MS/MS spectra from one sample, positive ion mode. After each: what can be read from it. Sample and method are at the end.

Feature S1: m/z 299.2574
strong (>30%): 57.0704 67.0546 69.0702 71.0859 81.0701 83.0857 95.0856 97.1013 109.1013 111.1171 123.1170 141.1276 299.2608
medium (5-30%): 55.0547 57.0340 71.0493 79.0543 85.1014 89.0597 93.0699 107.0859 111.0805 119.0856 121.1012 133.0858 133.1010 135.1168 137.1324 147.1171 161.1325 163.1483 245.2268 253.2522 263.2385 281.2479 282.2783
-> Precursor loses H2O to 281.2479, CH2O2 to 253.2522, 3 H2O to 245.2268. Low-mass fragments fit 137.1324 C10H17+, 123.1170 C9H15+, 111.1171 C8H15+, 109.1013 C8H13+, 97.1013 C7H13+, 95.0856 C7H11+, 93.0699 C7H9+, 89.0597 C4H9O2+, 85.1014 C6H13+, 83.0857 C6H11+, 81.0701 C6H9+, 79.0543 C6H7+, 71.0859 C5H11+, 69.0702 C5H9+, 67.0546 C5H7+, 57.0704 C4H9+, 57.0340 C3H5O+, 55.0547 C4H7+. No formula scored well. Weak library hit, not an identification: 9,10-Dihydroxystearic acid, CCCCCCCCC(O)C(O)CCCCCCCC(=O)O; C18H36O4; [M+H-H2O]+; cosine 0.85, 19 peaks. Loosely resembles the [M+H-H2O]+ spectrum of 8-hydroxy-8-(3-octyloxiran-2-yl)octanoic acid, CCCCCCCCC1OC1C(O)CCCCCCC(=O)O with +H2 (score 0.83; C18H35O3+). tR 328 s.

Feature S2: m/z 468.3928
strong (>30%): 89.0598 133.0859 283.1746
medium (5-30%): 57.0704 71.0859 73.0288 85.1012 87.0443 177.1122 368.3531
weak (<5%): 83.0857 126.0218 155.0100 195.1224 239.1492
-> C24H54NO7+; most likely C24H50O7 as [M+NH4]+. No structure assigned. tR 327 s.
Fragment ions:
- 368.3531 C23H46NO2+ (loss of CH8O5)
- 283.1746 C12H27O7+ (loss of C12H27N)
- 87.0443 C4H7O2+
- 85.1012 C6H13+
- 73.0288 C3H5O2+
- 71.0859 C5H11+
- 57.0704 C4H9+
Chance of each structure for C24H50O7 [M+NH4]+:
- Hexaethylene glycol monododecyl ether, CCCCCCCCCCCCOCCOCCOCCOCCOCCOCCO: 0.38
- CCCCCCCCCCC(C)OCCOCCOCCOCCOCCOCCO (in silico): 0.05
- not listed: 0.57

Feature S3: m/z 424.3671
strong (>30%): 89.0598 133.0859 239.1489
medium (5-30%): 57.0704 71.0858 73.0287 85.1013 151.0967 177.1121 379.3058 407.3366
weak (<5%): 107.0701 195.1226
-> Low-mass fragments fit 89.0598 C4H9O2+, 85.1013 C6H13+, 73.0287 C3H5O2+, 71.0858 C5H11+, 57.0704 C4H9+. No formula scored well. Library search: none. tR 328 s.

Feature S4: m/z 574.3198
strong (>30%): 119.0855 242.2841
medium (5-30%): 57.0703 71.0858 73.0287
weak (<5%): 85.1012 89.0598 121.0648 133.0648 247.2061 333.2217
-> Tentative composition C28H48NO11+. This spectrum alone may not be enough to confirm it. tR 331 s.
Fragment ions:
- 242.2841 C16H36N+
- 133.0648 C9H9O+
- 119.0855 C9H11+
- 89.0598 C4H9O2+
- 73.0287 C3H5O2+
- 71.0858 C5H11+
- 57.0703 C4H9+

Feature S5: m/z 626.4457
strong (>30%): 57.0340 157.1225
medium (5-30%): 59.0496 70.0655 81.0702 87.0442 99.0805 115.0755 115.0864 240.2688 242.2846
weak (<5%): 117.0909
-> C31H64NO11+; most likely C31H60O11 as [M+NH4]+. No structure assigned. tR 326 s.
Fragment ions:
- 242.2846 C16H36N+
- 240.2688 C16H34N+
- 157.1225 C9H17O2+
- 117.0909 C6H13O2+
- 115.0755 C6H11O2+
- 99.0805 C6H11O+
- 87.0442 C4H7O2+
- 81.0702 C6H9+
- 59.0496 C3H7O+
- 57.0340 C3H5O+

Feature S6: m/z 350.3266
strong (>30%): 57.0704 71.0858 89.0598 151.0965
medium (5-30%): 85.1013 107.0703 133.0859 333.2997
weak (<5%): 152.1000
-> [M+NH4]+ of C19H40O4; a weak lead is 2-[2-(2-tridecoxyethoxy)ethoxy]ethanol, CCCCCCCCCCCCCOCCOCCOCCO or something close to it. tR 333 s.
Fragment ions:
- 333.2997 C19H41O4+ (loss of NH3)
- 151.0965 C6H15O4+ (loss of C13H29N)
- 107.0703 C4H11O3+
- 85.1013 C6H13+
- 71.0858 C5H11+
- 57.0704 C4H9+
Chance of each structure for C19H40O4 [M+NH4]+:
- 2-[2-(2-tridecoxyethoxy)ethoxy]ethanol, CCCCCCCCCCCCCOCCOCCOCCO: 0.59
- 2-[2-[2-(11-methyldodecoxy)ethoxy]ethoxy]ethanol, CC(C)CCCCCCCCCCOCCOCCOCCO: 0.07
- not listed: 0.34

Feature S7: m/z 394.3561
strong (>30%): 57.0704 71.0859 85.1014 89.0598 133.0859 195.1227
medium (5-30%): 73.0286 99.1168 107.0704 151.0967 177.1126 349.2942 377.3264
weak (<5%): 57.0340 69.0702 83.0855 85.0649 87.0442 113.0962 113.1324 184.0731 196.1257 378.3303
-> Low-mass fragments fit 107.0704 C4H11O3+, 99.1168 C7H15+, 89.0598 C4H9O2+, 85.1014 C6H13+, 73.0286 C3H5O2+, 71.0859 C5H11+, 57.0704 C4H9+. No formula scored well. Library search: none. tR 330 s.

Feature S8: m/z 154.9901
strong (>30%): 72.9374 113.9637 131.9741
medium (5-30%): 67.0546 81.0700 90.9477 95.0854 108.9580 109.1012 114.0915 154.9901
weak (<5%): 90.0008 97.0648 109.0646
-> Reads as inorganic or metal-containing ion. tR 331 s.

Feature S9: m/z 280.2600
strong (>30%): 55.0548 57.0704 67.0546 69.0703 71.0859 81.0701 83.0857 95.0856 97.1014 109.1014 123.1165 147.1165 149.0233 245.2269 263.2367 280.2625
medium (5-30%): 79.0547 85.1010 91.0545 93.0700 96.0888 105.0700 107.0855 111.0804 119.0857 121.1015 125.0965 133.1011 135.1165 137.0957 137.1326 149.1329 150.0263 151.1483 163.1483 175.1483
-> Low-mass fragments fit 85.1010 C6H13+, 79.0547 C6H7+, 71.0859 C5H11+, 69.0703 C5H9+, 67.0546 C5H7+, 57.0704 C4H9+, 55.0548 C4H7+. No formula scored well. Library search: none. tR 333 s.

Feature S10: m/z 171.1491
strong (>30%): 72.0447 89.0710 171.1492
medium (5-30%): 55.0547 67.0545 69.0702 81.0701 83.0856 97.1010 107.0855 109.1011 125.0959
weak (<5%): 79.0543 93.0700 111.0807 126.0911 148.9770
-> C9H19N2O+; most likely C9H18N2O as [M+H]+. No structure assigned. tR 326 s.
Fragment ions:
- 171.1492 C9H19N2O+ (precursor)
- 126.0911 C7H12NO+ (loss of C2H7N)
- 125.0959 C8H13O+ (loss of CH6N2)
- 109.1011 C8H13+ (loss of CH6N2O)
- 107.0855 C8H11+ (loss of CH8N2O)
- 97.1010 C7H13+ (loss of C2H6N2O)
- 89.0710 C3H9N2O+ (loss of C6H10)
- 83.0856 C6H11+ (loss of C3H8N2O)
- 81.0701 C6H9+ (loss of C3H10N2O)
- 72.0447 C3H6NO+ (loss of C6H13N)
- 69.0702 C5H9+ (loss of C4H10N2O)
- 67.0545 C5H7+ (loss of C4H12N2O)
- 55.0547 C4H7+ (loss of C5H12N2O)
Chance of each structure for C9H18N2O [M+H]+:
- 3-Cyclohexyl-1,1-dimethylurea, CN(C)C(=O)NC1CCCCC1: 0.24
- not listed: 0.76

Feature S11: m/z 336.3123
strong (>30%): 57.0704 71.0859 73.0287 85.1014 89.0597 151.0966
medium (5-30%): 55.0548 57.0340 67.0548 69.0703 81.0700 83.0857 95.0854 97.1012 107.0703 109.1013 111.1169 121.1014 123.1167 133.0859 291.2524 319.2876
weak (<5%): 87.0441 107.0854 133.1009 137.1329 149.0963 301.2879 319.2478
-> [M+NH4]+ of C18H38O4; probably Triethylene Glycol Monododecyl Ether, CCCCCCCCCCCCOCCOCCOCCO or a near isomer. tR 332 s.
Fragment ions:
- 291.2524 C16H35O4+ (loss of C2H7N)
- 151.0966 C6H15O4+ (loss of C12H27N)
- 123.1167 C9H15+
- 121.1014 C9H13+
- 111.1169 C8H15+
- 109.1013 C8H13+
- 107.0703 C4H11O3+
- 97.1012 C7H13+
- 95.0854 C7H11+
- 85.1014 C6H13+
- 83.0857 C6H11+
- 81.0700 C6H9+
- 73.0287 C3H5O2+
- 71.0859 C5H11+
- 69.0703 C5H9+
- 67.0548 C5H7+
- 57.0704 C4H9+
- 57.0340 C3H5O+
- 55.0548 C4H7+
Chance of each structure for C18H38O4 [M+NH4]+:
- Triethylene Glycol Monododecyl Ether, CCCCCCCCCCCCOCCOCCOCCO: 0.76
- 2-[2-[2-(10-methylundecoxy)ethoxy]ethoxy]ethanol, CC(C)CCCCCCCCCOCCOCCOCCO: 0.03
- not listed: 0.21

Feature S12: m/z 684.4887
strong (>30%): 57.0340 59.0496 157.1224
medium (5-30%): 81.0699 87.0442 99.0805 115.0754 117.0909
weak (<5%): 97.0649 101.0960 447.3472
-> Tentative composition C34H70NO12+. tR 331 s.
Fragment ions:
- 157.1224 C9H17O2+
- 117.0909 C6H13O2+
- 115.0754 C6H11O2+
- 101.0960 C6H13O+
- 99.0805 C6H11O+
- 87.0442 C4H7O2+
- 81.0699 C6H9+
- 59.0496 C3H7O+
- 57.0340 C3H5O+

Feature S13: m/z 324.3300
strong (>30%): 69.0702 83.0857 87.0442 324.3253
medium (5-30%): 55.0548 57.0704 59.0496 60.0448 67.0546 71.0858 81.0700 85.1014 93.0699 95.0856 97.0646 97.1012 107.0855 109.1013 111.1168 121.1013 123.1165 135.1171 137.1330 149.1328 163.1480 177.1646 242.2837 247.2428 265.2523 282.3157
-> Low-mass fragments fit 123.1165 C9H15+, 121.1013 C9H13+, 111.1168 C8H15+, 109.1013 C8H13+, 107.0855 C8H11+, 97.1012 C7H13+, 95.0856 C7H11+, 93.0699 C7H9+, 87.0442 C4H7O2+, 85.1014 C6H13+, 83.0857 C6H11+, 81.0700 C6H9+, 71.0858 C5H11+, 69.0702 C5H9+, 67.0546 C5H7+, 60.0448 C2H6NO+, 59.0496 C3H7O+, 57.0704 C4H9+, 55.0548 C4H7+. No formula scored well. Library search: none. tR 332 s.

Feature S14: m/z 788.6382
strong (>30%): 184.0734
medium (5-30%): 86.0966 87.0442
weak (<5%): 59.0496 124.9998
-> Low-mass fragments fit 87.0442 C4H7O2+, 86.0966 C5H12N+. No formula scored well. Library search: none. tR 329 s.

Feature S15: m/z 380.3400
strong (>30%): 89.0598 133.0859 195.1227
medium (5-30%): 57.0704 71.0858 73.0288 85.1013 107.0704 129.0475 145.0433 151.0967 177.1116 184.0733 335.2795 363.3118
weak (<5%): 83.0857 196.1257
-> Low-mass fragments fit 107.0704 C4H11O3+, 89.0598 C4H9O2+, 85.1013 C6H13+, 73.0288 C3H5O2+, 71.0858 C5H11+, 57.0704 C4H9+. No formula scored well. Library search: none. tR 328 s.

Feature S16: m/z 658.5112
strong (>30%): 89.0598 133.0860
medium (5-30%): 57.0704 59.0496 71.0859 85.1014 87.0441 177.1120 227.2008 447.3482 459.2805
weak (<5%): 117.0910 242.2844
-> C33H72NO11+; most likely C33H68O11 as [M+NH4]+. No structure assigned. tR 332 s.
Fragment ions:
- 459.2805 C20H43O11+ (loss of C13H29N)
- 227.2008 C14H27O2+
- 177.1120 C8H17O4+
- 133.0860 C6H13O3+
- 89.0598 C4H9O2+
- 87.0441 C4H7O2+
- 85.1014 C6H13+
- 71.0859 C5H11+
- 59.0496 C3H7O+
- 57.0704 C4H9+
Chance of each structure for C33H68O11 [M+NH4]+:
- C13-Alcohol-10-ethoxylate, CCCCCCCCCCCCCOCCOCCOCCOCCOCCOCCOCCOCCOCCOCCO: 0.23
- CCCCCCCCCCCC(C)OCCOCCOCCOCCOCCOCCOCCOCCOCCOCCO: 0.20
- CC(C)CCCCCCCCCCOCCOCCOCCOCCOCCOCCOCCOCCOCCOCCO: 0.05
- not listed: 0.52

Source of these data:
Instrument: Q Exactive
Run type: blank
Method: C18 positive ESI, Q Exactive
Project: Amerindians UrbanizationGradient
Repository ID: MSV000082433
